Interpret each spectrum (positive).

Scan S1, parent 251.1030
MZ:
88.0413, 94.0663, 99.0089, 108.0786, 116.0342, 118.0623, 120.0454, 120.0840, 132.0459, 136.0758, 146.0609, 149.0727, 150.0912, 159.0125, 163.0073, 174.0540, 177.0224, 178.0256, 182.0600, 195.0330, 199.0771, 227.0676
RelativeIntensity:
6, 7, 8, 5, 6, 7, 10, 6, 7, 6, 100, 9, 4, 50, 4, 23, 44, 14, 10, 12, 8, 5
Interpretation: The ion is C12H15N2O4+. A better scan would help confirm this. Retention time: 3.5 min.

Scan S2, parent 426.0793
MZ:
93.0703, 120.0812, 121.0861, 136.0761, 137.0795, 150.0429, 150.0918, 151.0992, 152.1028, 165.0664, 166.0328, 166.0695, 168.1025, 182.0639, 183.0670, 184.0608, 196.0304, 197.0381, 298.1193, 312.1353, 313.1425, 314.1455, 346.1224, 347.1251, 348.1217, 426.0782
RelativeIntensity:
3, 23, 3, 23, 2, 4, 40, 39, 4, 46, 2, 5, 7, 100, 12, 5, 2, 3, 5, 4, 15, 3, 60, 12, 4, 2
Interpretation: Ion C17H20N3O6S2+, likely [M+H]+ of C17H19N3O6S2; structure open. Confidence 0.75. Retention time: 3.6 min.
Fragment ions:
  426.0782 precursor
  346.1224 C17H20N3O3S+
  313.1425 C17H19N3O3+•
  298.1193 C16H16N3O3+
  184.0608 C8H10NO4+
  182.0639 C9H12NOS+
  168.1025 C9H14NO2+
  165.0664 C8H9N2O2+
  151.0992 C9H13NO+•
  150.0918 C9H12NO+
  136.0761 C8H10NO+
  120.0812 C8H10N+

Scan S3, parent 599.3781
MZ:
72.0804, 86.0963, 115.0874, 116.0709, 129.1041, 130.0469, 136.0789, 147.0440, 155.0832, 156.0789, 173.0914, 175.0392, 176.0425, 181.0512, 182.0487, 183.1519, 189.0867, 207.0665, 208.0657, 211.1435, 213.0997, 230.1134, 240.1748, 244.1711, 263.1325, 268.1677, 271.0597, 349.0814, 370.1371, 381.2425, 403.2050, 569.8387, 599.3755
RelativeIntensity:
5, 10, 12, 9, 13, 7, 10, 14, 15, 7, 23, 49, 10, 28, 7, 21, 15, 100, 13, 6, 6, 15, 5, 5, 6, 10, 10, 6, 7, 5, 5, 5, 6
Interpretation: Fragments with one fitting formula: 116.0709 C5H10NO2+, 115.0874 C5H11N2O+, 86.0963 C5H12N+. Retention time: 3.9 min.

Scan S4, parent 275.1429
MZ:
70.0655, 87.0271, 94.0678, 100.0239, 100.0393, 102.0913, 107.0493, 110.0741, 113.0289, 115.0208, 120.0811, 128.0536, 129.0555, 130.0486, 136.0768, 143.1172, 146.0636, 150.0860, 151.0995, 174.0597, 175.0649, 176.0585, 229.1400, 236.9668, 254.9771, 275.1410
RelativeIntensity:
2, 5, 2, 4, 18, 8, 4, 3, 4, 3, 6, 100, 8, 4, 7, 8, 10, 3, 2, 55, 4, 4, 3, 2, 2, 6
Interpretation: Best ion formula, uncertain: C12H23N2O3S+. Confidence 0.61. Retention time: 3.6 min.
Fragment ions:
  275.1410 precursor
  174.0597 C7H12NO2S+
  146.0636 C6H12NOS+
  136.0768 C8H10NO+
  128.0536 C6H10NS+
  120.0811 C8H10N+
  102.0913 C5H12NO+
  100.0393 C4H6NO2+
  87.0271 C4H7S+

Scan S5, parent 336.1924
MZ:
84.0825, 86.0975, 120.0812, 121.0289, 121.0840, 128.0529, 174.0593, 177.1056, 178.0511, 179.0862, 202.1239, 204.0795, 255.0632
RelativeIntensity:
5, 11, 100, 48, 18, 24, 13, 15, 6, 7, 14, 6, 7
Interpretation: Ion C17H26N3O4+, likely [M+H]+ of C17H25N3O4; structure open. A better scan would help confirm this. Confidence 0.76. Retention time: 3.8 min.
Structure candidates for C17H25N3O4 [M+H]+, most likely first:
  Gly-Phe-Ile, CCC(C)C(NC(=O)C(Cc1ccccc1)NC(=O)CN)C(=O)O 0.08
  Phe-Gly-Ile, CCC(C)C(NC(=O)CNC(=O)C(N)Cc1ccccc1)C(=O)O 0.07
  Gly-Phe-Leu, CC(C)CC(NC(=O)C(Cc1ccccc1)NC(=O)CN)C(=O)O 0.07
  Phe-Gly-Leu, CC(C)CC(NC(=O)CNC(=O)C(N)Cc1ccccc1)C(=O)O 0.06
  Phe-Ala-Val, CC(NC(=O)C(N)Cc1ccccc1)C(=O)NC(C(=O)O)C(C)C 0.03
  not listed 0.69
Fragment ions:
  202.1239 C13H16NO+
  179.0862 C14H11+
  178.0511 C9H8NO3+
  121.0289 C7H5O2+
  120.0812 C8H10N+
  86.0975 C5H12N+

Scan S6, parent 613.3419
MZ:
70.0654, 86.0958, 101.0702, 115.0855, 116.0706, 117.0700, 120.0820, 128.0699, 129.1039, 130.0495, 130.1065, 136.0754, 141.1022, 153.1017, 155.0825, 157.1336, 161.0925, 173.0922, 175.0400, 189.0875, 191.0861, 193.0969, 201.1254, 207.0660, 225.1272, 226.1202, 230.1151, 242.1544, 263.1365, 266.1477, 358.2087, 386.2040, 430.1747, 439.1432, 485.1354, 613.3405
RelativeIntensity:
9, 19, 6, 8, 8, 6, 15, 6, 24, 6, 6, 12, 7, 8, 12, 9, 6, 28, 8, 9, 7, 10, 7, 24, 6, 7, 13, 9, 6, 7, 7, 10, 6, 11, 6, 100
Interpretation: Fragments with one fitting formula: 173.0922 C7H13N2O3+, 161.0925 C6H13N2O3+, 130.0495 C5H8NO3+, 117.0700 C9H9+, 116.0706 C5H10NO2+, 70.0654 C4H8N+. Retention time: 3.8 min.

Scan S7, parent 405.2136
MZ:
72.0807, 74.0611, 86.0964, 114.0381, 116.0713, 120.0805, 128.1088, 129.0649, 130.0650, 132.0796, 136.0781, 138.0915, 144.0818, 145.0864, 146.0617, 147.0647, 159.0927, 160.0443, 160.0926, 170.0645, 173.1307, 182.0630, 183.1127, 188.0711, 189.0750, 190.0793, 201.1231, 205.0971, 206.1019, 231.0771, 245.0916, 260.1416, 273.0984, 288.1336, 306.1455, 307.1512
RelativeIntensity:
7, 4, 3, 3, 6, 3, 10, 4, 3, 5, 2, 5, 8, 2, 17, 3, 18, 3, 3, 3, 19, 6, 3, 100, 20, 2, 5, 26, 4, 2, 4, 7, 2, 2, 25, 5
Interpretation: [M+H]+ of C20H28N4O5; probably CC(C)C(N)C(=O)NC(C(=O)NC(Cc1c[nH]c2ccccc12)C(=O)O)C(C)O or a near isomer. Class: Polypeptides. Confidence 0.72. Retention time: 3.6 min.
Structure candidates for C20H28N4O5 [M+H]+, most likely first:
  CC(C)C(N)C(=O)NC(C(=O)NC(Cc1c[nH]c2ccccc12)C(=O)O)C(C)O 0.72
  not listed 0.28
Fragment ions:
  306.1455 C15H20N3O4+
  205.0971 C11H13N2O2+
  201.1231 C9H17N2O3+
  188.0711 C11H10NO2+
  159.0927 C10H11N2+
  144.0818 C10H10N+
  138.0915 C8H12NO+
  116.0713 C5H10NO2+
  72.0807 C4H10N+

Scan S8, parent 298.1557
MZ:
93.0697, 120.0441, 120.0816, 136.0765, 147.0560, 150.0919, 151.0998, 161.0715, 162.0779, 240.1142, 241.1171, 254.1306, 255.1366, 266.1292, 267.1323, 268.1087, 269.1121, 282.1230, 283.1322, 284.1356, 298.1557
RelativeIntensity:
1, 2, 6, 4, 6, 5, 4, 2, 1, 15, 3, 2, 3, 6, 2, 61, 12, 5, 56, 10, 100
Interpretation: [M+H]+ of C17H19N3O2; best candidate, uncertain: COc1ccc2nc(Cc3ncc(C)c(OC)c3C)[nH]c2c1. Confidence 0.52. Retention time: 3.8 min.
Structure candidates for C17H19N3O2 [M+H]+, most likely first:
  COc1ccc2nc(Cc3ncc(C)c(OC)c3C)[nH]c2c1 0.52
  C=C1C(C)=C(OC)C(C)=CN1c1nc2ccc(OC)cc2[nH]1 0.16
  COc1ccc2c(c1)=NC(C)(c1ncc(C)c(OC)c1C)N=2 0.04
  not listed 0.28
Fragment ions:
  298.1557 precursor
  283.1322 C16H17N3O2+•
  268.1087 C15H14N3O2+
  266.1292 C16H16N3O+
  240.1142 C14H14N3O+
  150.0919 C9H12NO+
  147.0560 C8H7N2O+
  136.0765 C8H10NO+
  120.0816 C8H10N+

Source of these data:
Organism or sample type: Acinonyx jubatus
MS platform: maXis
Method: C18 positive ESI maXis
Material: feces
Treatment: original diet (Special Beef)
Health: healthy
Title: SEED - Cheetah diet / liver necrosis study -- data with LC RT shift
